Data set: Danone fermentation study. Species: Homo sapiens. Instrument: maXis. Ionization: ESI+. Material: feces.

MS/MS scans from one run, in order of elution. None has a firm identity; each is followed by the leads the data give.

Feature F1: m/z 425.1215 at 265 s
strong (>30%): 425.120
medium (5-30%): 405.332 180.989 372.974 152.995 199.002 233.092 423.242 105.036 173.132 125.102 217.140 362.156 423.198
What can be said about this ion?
Tentative composition C21H22NaO8+. This scan alone may not settle the call.

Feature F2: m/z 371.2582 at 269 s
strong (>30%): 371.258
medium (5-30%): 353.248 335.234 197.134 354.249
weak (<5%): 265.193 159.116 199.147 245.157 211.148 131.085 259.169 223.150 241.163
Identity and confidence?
Composition C24H35O3+; not identified further.

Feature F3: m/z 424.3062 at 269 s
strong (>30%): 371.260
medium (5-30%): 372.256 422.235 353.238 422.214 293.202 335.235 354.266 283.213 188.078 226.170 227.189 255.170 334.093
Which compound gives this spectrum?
Tentative composition C24H42NO5+.

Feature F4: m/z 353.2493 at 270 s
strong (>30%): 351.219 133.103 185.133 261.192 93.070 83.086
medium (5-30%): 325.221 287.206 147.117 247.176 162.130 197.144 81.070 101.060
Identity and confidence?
Tentative composition C24H33O2+. This scan alone may not settle the call.

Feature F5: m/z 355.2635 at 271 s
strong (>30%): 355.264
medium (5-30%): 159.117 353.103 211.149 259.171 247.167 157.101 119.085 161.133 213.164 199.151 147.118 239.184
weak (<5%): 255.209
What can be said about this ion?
Tentative composition C24H35O2+. This scan alone may not settle the call. Estimated probability 0.88.
Fragment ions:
- 119.085 = C9H11+
- 147.118 = C11H15+
- 157.101 = C12H13+
- 159.117 = C12H15+
- 161.133 = C12H17+
- 211.149 = C16H19+
- 213.164 = C16H21+
- 355.264 = C24H35O2+ precursor

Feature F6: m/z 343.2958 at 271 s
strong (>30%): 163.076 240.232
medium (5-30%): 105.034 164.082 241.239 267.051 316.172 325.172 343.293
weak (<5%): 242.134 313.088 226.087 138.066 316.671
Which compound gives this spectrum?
Tentative composition C19H39N2O3+. This scan alone may not settle the call. Estimated probability 0.87.
Fragment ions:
- 105.034 = C7H5O+
- 163.076 = C10H11O2+
- 240.232 = C15H30NO+
- 343.293 = C19H39N2O3+ precursor

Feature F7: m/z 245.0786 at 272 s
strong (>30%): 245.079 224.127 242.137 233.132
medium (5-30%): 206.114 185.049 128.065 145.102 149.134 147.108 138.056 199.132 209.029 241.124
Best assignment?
Tentative composition C12H14NaO4+. This scan alone may not settle the call. Much of the strong signal is not assigned to this ion.

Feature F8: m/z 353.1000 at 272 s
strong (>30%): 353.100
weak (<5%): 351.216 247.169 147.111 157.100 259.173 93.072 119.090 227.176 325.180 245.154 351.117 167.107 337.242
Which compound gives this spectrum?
Tentative composition C18H18NaO6+. This scan alone may not settle the call.

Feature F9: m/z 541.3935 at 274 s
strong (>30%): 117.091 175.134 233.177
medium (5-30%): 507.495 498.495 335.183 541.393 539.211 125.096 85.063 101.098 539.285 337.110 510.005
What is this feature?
Likely PPG (9), CC(O)COC(C)COC(C)COC(C)COC(C)COC(C)COC(C)COC(C)COC(C)CO (C27H56O10, [M+H]+). Estimated probability 0.83.
Candidates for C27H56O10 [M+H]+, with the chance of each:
- PPG (9), CC(O)COC(C)COC(C)COC(C)COC(C)COC(C)COC(C)COC(C)COC(C)CO 83%
- not listed 17%
Fragment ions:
- 117.091 = C6H13O2+
- 125.096 = C8H13O+
- 175.134 = C9H19O3+
- 541.393 = C27H57O10+ precursor

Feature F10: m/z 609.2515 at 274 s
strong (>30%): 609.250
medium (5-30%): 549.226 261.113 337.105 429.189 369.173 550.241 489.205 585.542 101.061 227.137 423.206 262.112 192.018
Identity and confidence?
Tentative composition C28H42NaO13+. This scan alone may not settle the call.

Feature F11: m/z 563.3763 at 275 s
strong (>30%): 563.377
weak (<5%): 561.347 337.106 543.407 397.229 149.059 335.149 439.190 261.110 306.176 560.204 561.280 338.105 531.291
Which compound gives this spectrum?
Tentative composition C27H56NaO10+. Another ion of the same compound would help confirm this.

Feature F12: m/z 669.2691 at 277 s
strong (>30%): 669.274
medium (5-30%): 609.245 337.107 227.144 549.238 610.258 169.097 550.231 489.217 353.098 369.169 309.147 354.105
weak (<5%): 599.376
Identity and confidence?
Tentative composition C30H46NaO15+. This scan alone may not settle the call. Estimated probability 0.78.
Fragment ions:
- 227.144 = C16H19O+
- 309.147 = C18H22NaO3+
- 354.105 = C27H14O+•
- 369.169 = C20H26NaO5+
- 489.217 = C19H37O14+
- 610.258 = C28H43NaO13+•
- 669.274 = C30H46NaO15+ precursor

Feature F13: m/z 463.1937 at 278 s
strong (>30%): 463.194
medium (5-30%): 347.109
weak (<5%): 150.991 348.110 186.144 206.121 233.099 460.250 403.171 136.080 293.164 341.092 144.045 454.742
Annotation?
No formula scored well. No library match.

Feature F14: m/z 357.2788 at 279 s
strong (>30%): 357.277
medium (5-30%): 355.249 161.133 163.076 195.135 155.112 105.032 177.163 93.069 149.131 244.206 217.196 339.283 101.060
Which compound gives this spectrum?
Tentative composition C24H37O2+.

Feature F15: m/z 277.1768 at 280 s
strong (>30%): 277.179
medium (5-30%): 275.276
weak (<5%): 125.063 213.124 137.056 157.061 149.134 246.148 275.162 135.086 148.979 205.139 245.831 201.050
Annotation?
Tentative composition C15H26NaO3+. This scan alone may not settle the call.

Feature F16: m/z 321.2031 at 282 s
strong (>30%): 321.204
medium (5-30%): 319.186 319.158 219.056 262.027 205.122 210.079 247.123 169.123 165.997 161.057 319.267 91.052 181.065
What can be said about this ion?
By mass alone: 169.123 C10H17O2+. No formula scored well. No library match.

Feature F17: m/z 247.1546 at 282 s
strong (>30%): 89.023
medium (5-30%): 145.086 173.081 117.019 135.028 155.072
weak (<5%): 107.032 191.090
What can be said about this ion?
Likely dibutyl (s)-malate, CCCCOC(=O)CC(O)C(=O)OCCCC (C12H22O5, [M+H]+). Estimated probability 0.75.
Candidates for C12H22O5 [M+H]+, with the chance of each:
- dibutyl (s)-malate, CCCCOC(=O)CC(O)C(=O)OCCCC 75%
- not listed 25%
Fragment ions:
- 89.023 = C3H5O3+
- 117.019 = C4H5O4+
- 135.028 = C4H7O5+
- 145.086 = C7H13O3+
- 173.081 = C8H13O4+

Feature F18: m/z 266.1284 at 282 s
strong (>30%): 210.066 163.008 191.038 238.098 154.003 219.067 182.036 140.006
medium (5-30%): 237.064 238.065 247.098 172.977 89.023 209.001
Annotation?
Mass differences fit C2H4 to 238.098, C4H8 to 210.066. No formula scored well. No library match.

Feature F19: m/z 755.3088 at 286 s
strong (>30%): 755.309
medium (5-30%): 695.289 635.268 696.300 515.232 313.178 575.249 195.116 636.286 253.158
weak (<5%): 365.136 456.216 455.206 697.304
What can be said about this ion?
Tentative composition C34H52NaO17+. Estimated probability 0.81.
Fragment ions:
- 313.178 = C18H26NaO3+
- 365.136 = C20H22NaO5+
- 455.206 = C24H32NaO7+
- 575.249 = C28H40NaO11+
- 695.289 = C32H48NaO15+
- 755.309 = C34H52NaO17+ precursor

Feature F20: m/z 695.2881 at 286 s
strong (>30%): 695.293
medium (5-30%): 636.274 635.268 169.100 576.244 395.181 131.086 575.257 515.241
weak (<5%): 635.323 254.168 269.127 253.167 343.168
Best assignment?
Composition C32H48NaO15+; not identified further. This scan alone may not settle the call. Estimated probability 0.92.
Fragment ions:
- 131.086 = C10H11+
- 254.168 = C18H22O+•
- 576.244 = C26H40O14+•
- 635.268 = C30H44NaO13+
- 636.274 = C30H45NaO13+•
- 695.293 = C32H48NaO15+ precursor

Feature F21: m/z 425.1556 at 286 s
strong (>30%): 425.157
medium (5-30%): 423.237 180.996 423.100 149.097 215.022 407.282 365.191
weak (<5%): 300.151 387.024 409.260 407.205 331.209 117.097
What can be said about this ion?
Tentative composition C22H26NaO7+. This scan alone may not settle the call.

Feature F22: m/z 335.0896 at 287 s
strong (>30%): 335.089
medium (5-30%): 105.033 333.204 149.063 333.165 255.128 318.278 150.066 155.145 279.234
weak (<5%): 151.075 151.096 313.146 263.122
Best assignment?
Composition C18H16NaO5+; not identified further. Another ion of the same compound would help confirm this.

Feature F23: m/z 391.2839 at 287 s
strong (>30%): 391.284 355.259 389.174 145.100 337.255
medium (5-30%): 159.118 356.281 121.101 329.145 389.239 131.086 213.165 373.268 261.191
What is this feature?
Composition C24H39O4+; not identified further.

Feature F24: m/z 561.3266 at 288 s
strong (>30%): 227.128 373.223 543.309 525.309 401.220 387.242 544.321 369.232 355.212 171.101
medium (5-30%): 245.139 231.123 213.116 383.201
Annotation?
Tentative composition C28H49O11+.

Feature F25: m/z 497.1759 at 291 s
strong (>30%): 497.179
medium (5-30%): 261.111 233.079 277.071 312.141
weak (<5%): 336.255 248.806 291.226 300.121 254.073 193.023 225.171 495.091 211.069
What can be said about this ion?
Tentative composition C25H30NaO9+. This scan alone may not settle the call.

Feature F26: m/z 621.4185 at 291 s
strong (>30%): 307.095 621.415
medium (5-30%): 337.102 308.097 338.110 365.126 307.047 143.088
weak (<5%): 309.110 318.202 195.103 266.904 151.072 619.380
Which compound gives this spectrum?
Tentative composition C30H62NaO11+. Another ion of the same compound would help confirm this.

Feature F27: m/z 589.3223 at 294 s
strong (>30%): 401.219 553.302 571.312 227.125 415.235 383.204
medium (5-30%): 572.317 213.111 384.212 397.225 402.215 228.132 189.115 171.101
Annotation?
Tentative composition C29H49O12+.
Fragment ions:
- 171.101 = C9H15O3+
- 213.111 = C11H17O4+
- 401.219 = C20H33O8+
- 415.235 = C21H35O8+
- 553.302 = C29H45O10+
- 571.312 = C29H47O11+

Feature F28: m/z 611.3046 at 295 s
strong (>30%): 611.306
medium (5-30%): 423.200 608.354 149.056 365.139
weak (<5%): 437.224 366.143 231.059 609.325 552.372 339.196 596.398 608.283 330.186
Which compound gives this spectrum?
Composition C29H48NaO12+; not identified further. This scan alone may not settle the call.

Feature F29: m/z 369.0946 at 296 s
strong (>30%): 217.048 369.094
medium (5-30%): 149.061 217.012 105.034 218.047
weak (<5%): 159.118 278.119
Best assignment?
Tentative composition C18H18NaO7+. This scan alone may not settle the call. Estimated probability 0.81.
Fragment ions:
- 105.034 = C7H5O+
- 217.012 = C9H6NaO5+
- 217.048 = C10H10NaO4+
- 369.094 = C18H18NaO7+ precursor
